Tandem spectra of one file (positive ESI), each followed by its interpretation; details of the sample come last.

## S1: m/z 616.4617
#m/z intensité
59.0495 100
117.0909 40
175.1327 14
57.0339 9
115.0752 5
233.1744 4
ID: [M+NH4]+ of C30H62O11, probably PPG (10), CC(O)COC(C)COC(C)COC(C)COC(C)COC(C)COC(C)COC(C)COC(C)COC(C)CO. Class: Organooxygen compounds. Observed at 5.2 min.
Peaks: 233.1744: C12H25O4+; 175.1327: C9H19O3+; 117.0909: C6H13O2+; 115.0752: C6H11O2+; 59.0495: C3H7O+; 57.0339: C3H5O+
Candidates for C30H62O11 [M+NH4]+, with the chance of each: PPG (10), CC(O)COC(C)COC(C)COC(C)COC(C)COC(C)COC(C)COC(C)COC(C)COC(C)CO 0.81; CC(O)COC(C)COC(C)COC(C)COC(C)COCC(C)OCC(C)OCC(C)OCC(C)OCC(C)O 0.06; something else 0.13

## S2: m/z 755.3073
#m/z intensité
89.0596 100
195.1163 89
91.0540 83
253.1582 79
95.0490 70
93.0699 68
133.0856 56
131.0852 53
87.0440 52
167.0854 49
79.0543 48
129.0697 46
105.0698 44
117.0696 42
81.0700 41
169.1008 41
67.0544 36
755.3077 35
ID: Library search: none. Ranked ion formulas (unconfirmed): C31H51N2O19+, score 0.81; C43H47O12+, score 0.10. Under C31H51N2O19+: peaks explained: 253.1582 C18H21O+, 195.1163 C15H15+, 169.1008 C13H13+, 167.0854 C13H11+, 131.0852 C10H11+, 129.0697 C10H9+, 117.0696 C9H9+, 105.0698 C8H9+, 95.0490 C6H7O+, 93.0699 C7H9+, 91.0540 C7H7+, 89.0596 C4H9O2+, 87.0440 C4H7O2+, 81.0700 C6H9+, 79.0543 C6H7+, 67.0544 C5H7+. Observed at 5.2 min.

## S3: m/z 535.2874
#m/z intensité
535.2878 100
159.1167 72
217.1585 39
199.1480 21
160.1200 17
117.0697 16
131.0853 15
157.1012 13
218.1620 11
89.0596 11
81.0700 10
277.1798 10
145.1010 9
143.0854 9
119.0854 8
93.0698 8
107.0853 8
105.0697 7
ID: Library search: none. No formula scored well. By mass alone: 159.1167 C12H15+, 157.1012 C12H13+, 145.1010 C11H13+, 143.0854 C11H11+, 131.0853 C10H11+, 119.0854 C9H11+, 117.0697 C9H9+, 107.0853 C8H11+, 105.0697 C8H9+, 93.0698 C7H9+, 89.0596 C4H9O2+, 81.0700 C6H9+. Often a marker: 89.0596 (polyethylene glycol unit); isomers are possible. Observed at 5.2 min.

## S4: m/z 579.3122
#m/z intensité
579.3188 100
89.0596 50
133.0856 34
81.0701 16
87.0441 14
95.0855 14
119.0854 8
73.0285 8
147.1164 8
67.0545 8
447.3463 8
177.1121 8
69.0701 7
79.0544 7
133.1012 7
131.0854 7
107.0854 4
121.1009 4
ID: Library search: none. Ranked ion formulas (unconfirmed): C26H47N2O12+, score 0.32. By mass alone: 147.1164 C11H15+, 131.0854 C10H11+, 121.1009 C9H13+, 119.0854 C9H11+, 107.0854 C8H11+, 95.0855 C7H11+, 89.0596 C4H9O2+, 87.0441 C4H7O2+, 81.0701 C6H9+, 79.0544 C6H7+, 73.0285 C3H5O2+, 69.0701 C5H9+, 67.0545 C5H7+. Often a marker: 89.0596 (polyethylene glycol unit); isomers are possible. Observed at 5.2 min.

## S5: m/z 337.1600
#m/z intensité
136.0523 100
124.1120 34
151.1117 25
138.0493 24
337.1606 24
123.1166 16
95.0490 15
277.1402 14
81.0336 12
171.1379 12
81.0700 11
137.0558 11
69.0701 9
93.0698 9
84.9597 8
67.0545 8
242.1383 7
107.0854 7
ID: Tentative composition C16H26NaO6+. A better scan would help confirm this. Observed at 5.2 min.
Peaks: 337.1606: precursor; 277.1402: C14H22NaO4+ loss of C2H4O2; 171.1379: C10H19O2+ loss of C6H7NaO4; 151.1117: C10H15O+ loss of C6H11NaO5; 136.0523: C8H8O2+•; 123.1166: C9H15+; 107.0854: C8H11+; 95.0490: C6H7O+; 93.0698: C7H9+; 81.0700: C6H9+; 81.0336: C5H5O+; 69.0701: C5H9+; 67.0545: C5H7+
Candidates for C16H26O6 [M+Na]+, with the chance of each: CC(=O)OCC(C)C1CC(OC(C)=O)C(C)C1COC(C)=O 0.13; CC(=O)OCC1(C)CCCC(OC(C)=O)C1(C)COC(C)=O 0.06; CC(=O)OC1CC(C)(C(C)C)CC(OC(C)=O)C1OC(C)=O 0.04; CC(=O)OCC(OC(C)=O)C(C)(C)C(C=C(C)C)OC(C)=O 0.04; something else 0.73

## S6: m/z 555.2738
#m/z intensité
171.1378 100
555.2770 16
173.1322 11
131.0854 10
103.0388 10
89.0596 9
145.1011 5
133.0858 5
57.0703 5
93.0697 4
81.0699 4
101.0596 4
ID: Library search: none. Ranked ion formulas (unconfirmed): C35H39O6+, score 0.53. The first would be C35H38O6 as [M+H]+. Under C35H39O6+: fragment formulas: 173.1322 C13H17+, 171.1378 C10H19O2+, 145.1011 C11H13+, 131.0854 C10H11+, 103.0388 C4H7O3+, 101.0596 C5H9O2+, 93.0697 C7H9+, 81.0699 C6H9+, 57.0703 C4H9+. Observed at 5.2 min.

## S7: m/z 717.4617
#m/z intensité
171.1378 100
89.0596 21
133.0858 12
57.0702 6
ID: [M+H]+ of C34H68O15, probably CCCCCCCC(=O)OCCOCCOCCOCCOCCOCCOCCOCCOCCOCCOCCOCCOCCO. Class: Fatty Acyls. Observed at 5.3 min.
Peaks: 171.1378: C10H19O2+; 89.0596: C4H9O2+; 57.0702: C4H9+
Candidates for C34H68O15 [M+H]+, with the chance of each: CCCCCCCC(=O)OCCOCCOCCOCCOCCOCCOCCOCCOCCOCCOCCOCCOCCO 0.74; something else 0.26

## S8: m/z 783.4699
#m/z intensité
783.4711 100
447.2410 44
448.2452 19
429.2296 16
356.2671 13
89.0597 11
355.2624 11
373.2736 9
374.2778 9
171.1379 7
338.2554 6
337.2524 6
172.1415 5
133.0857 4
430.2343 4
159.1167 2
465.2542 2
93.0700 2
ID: The ion is C36H72NaO16+. This ion alone may not settle the call. Observed at 5.3 min.

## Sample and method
Species: Homo sapiens
Mass spectrometer: Q Exactive
Study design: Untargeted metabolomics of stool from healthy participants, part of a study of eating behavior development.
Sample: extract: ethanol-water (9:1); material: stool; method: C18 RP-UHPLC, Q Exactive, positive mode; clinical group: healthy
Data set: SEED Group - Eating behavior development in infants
